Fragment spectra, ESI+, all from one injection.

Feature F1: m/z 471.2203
141.090 : 25, 169.085 : 11 = C9H13O3+, 227.089 : 132 = C9H16NaO5+, 229.088 : 13, 245.137 : 83 = C10H22NaO5+, 267.118 : 77, 268.130 : 15 = C14H20O5+•, 367.163 : 12, 413.180 : 10, 471.220 : 999 = precursor
Result: Ion formula probably C21H36NaO10+. A better scan would help confirm this. RT = 4.2 min

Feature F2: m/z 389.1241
103.041 : 32, 154.963 : 37, 215.014 : 35, 316.066 : 58, 331.087 : 50, 341.063 : 70, 359.078 : 556 = C18H15O8+ (C2H6 lost), 360.078 : 137, 374.099 : 166 = C19H18O8+•, 389.123 : 999 = precursor
Result: Ion C20H21O8+, likely [M+H]+ of C20H20O8; structure open. Class: Flavonoids. RT = 4.4 min

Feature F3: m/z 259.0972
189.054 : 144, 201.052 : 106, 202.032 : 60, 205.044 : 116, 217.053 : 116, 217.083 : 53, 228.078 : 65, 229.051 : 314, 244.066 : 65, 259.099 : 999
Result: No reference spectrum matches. Formula: undetermined. RT = 4.6 min

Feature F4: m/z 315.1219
77.040 : 91, 105.033 : 187, 149.059 : 999 = C9H9O2+ (C9H10O3 lost), 150.062 : 175, 160.034 : 91, 243.050 : 105, 288.025 : 88, 296.799 : 58, 296.930 : 105, 303.076 : 339
Result: Ion formula probably C18H19O5+. A better scan would help confirm this. RT = 4.1 min

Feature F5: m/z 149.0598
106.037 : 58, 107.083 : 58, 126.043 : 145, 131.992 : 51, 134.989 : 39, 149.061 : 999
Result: Ion C9H9O2+, likely [M+H]+ of C9H8O2; structure open. RT = 4.0 min

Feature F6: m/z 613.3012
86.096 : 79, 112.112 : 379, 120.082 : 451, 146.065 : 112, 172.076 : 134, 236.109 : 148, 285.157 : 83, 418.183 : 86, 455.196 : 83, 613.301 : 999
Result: Ion formula probably C35H41N4O6+. A better scan would help confirm this. RT = 4.7 min

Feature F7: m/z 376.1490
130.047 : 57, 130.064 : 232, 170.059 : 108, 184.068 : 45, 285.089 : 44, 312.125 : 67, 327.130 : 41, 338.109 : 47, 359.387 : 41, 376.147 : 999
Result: Ion formula probably C22H22N3OS+. A better scan would help confirm this. RT = 3.9 min

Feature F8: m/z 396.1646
105.034 : 86 = C7H5O+, 120.994 : 105, 121.030 : 166, 166.023 : 66, 166.050 : 999 = C8H8NO3+, 167.012 : 72, 167.051 : 89, 183.064 : 89, 332.169 : 89, 390.045 : 80
Result: Ion C20H22N5O4+, likely [M+H]+ of C20H21N5O4; structure open. A better scan would help confirm this. RT = 4.0 min

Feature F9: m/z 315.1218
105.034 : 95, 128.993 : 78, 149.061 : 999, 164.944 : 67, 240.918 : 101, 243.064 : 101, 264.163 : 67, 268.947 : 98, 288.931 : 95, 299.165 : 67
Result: The ion is C18H19O5+. A better scan would help confirm this. RT = 4.2 min

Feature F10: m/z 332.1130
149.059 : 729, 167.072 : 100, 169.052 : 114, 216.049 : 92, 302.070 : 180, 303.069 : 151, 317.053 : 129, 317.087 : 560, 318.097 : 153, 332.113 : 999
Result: Ion formula probably C17H18NO6+. RT = 4.3 min

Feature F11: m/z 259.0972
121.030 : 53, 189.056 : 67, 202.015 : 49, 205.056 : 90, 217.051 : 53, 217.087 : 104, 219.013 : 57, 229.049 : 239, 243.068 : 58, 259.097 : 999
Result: The ion is C15H15O4+. RT = 4.0 min

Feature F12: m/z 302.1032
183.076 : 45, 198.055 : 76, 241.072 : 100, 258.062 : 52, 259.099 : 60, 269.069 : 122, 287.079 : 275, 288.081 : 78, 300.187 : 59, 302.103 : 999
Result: The ion is C16H16NO5+. RT = 4.4 min

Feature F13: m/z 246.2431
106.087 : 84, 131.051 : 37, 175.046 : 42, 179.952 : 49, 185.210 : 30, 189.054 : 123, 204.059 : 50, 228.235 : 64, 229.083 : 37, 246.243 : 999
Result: The ion is C14H32NO2+. RT = 4.2 min

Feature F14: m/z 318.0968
149.059 : 100, 175.038 : 67, 176.006 : 45, 228.060 : 46, 229.071 : 261 = C10H13O6+ (C6H3N lost), 257.069 : 188 = C14H11NO4+•, 285.063 : 331 = C15H11NO5+•, 302.069 : 80, 303.074 : 189 = C15H13NO6+•, 318.097 : 999 = precursor
Result: Ion C16H16NO6+, likely [M+H]+ of C16H15NO6; structure open. Class: Quinolines and derivatives. A better scan would help confirm this. RT = 4.4 min

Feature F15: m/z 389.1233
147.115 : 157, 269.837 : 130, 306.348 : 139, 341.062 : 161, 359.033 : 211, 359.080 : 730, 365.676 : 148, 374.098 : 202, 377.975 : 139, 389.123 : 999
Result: Ion formula probably C20H21O8+. RT = 4.4 min

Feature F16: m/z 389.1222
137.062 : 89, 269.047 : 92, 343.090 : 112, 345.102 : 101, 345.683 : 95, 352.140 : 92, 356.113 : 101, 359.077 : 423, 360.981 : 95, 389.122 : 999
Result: The ion is C20H21O8+. A better scan would help confirm this. RT = 4.6 min

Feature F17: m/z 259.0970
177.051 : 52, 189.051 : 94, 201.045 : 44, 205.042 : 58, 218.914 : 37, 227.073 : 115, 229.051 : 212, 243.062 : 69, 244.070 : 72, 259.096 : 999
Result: The ion is C15H15O4+. RT = 4.1 min

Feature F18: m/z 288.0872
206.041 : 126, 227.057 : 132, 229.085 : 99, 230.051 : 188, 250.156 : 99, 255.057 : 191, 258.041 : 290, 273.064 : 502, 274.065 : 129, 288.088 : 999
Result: Ion C15H14NO5+, likely [M+H]+ of C15H13NO5; structure open. RT = 4.0 min

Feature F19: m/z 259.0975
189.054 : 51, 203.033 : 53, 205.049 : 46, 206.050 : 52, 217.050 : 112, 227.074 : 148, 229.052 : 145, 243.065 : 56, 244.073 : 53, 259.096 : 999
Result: The ion is C15H15O4+. RT = 4.6 min

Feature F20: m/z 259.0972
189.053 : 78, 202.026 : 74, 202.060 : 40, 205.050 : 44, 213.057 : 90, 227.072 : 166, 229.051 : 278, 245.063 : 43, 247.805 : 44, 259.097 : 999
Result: Ion C15H15O4+, likely [M+H]+ of C15H14O4; structure open. RT = 4.6 min

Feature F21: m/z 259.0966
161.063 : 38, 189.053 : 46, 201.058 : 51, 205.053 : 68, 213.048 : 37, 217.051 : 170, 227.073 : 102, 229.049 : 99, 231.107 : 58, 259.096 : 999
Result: The ion is C15H15O4+. RT = 4.0 min

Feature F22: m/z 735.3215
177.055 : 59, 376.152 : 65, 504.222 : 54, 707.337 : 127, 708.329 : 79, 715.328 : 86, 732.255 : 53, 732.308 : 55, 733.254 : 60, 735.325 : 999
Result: Ion formula probably C37H44N8NaO7+. A better scan would help confirm this. RT = 4.0 min

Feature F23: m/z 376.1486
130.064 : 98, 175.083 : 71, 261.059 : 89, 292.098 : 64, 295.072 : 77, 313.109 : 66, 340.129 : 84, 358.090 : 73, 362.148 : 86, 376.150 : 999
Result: Ion formula probably C22H22N3OS+. A better scan would help confirm this. RT = 4.0 min

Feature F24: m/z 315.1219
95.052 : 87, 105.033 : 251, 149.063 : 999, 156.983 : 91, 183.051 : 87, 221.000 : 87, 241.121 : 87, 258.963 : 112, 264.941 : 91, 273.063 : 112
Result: The ion is C18H19O5+. A better scan would help confirm this. Much of the strong signal is not assigned to this ion. RT = 4.2 min

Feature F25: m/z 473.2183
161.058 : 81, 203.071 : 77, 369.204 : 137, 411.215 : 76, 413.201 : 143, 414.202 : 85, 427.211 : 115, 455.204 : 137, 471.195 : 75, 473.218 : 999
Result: Ion formula probably C26H33O8+. RT = 4.7 min

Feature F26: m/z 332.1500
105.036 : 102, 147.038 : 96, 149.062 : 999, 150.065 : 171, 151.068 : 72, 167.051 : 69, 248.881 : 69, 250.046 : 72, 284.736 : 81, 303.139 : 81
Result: The ion is C18H22NO5+. A better scan would help confirm this. Much of the strong signal is not assigned to this ion. RT = 4.6 min

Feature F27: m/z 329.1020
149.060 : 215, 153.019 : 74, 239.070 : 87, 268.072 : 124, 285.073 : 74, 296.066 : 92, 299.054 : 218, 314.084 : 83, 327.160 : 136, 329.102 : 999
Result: Ion C18H17O6+, likely [M+H]+ of C18H16O6; structure open. RT = 4.1 min

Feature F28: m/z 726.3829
155.173 : 50, 337.097 : 44, 386.069 : 39, 654.366 : 60, 664.338 : 84, 682.366 : 85 = C33H51N6NaO8+•, 698.389 : 121 = C33H53N7NaO8+ (CO lost), 710.399 : 40, 724.367 : 61, 726.378 : 999 = precursor
Result: Ion formula probably C34H53N7NaO9+. This ion alone may not settle the call. RT = 4.5 min

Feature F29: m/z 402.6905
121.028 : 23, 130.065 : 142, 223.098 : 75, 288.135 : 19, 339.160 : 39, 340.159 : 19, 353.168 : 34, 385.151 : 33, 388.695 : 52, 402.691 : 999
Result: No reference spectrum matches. Formula: undetermined. By mass alone: 130.065 C9H8N+. RT = 4.2 min

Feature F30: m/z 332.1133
101.059 : 55 = C5H9O2+, 111.956 : 62, 117.035 : 62, 149.061 : 999 = C9H9O2+ (C8H9NO4 lost), 151.063 : 55, 270.020 : 62, 310.966 : 62, 316.052 : 57, 317.092 : 217, 332.114 : 244 = precursor
Result: Ion formula probably C17H18NO6+. RT = 4.3 min

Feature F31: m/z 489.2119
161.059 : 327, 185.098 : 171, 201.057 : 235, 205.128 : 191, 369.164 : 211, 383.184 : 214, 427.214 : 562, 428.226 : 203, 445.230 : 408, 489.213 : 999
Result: The ion is C26H33O9+. A better scan would help confirm this. RT = 4.5 min

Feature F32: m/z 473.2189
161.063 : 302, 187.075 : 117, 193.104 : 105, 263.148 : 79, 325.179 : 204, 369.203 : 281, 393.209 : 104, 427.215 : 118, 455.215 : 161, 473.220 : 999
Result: Ion formula probably C26H33O8+. A better scan would help confirm this. RT = 4.6 min

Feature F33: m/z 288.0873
216.068 : 51, 230.046 : 100, 245.070 : 56, 273.064 : 868 = C14H11NO5+•, 274.069 : 112, 288.088 : 999 = precursor
Result: Ion C15H14NO5+, likely [M+H]+ of C15H13NO5; structure open. A better scan would help confirm this. RT = 4.2 min

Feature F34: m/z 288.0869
216.065 : 75 = C12H10NO3+ (C3H4O2 lost), 229.086 : 32 = C14H13O3+ (CHNO2 lost), 230.043 : 86, 245.066 : 58, 273.063 : 781 = C14H11NO5+•, 274.068 : 123, 288.086 : 999 = precursor
Result: Ion C15H14NO5+, likely [M+H]+ of C15H13NO5; structure open. A better scan would help confirm this. RT = 4.2 min

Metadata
Organism: Citrus sinensis
Mass spectrometer: maXis 4G
Preparation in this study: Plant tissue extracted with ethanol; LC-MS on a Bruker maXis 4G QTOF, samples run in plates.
Material: Budwood
Health: Sick
Strain: Valencia
Hlb disease rating: 4
Genotype: rootstock: Swingle
Data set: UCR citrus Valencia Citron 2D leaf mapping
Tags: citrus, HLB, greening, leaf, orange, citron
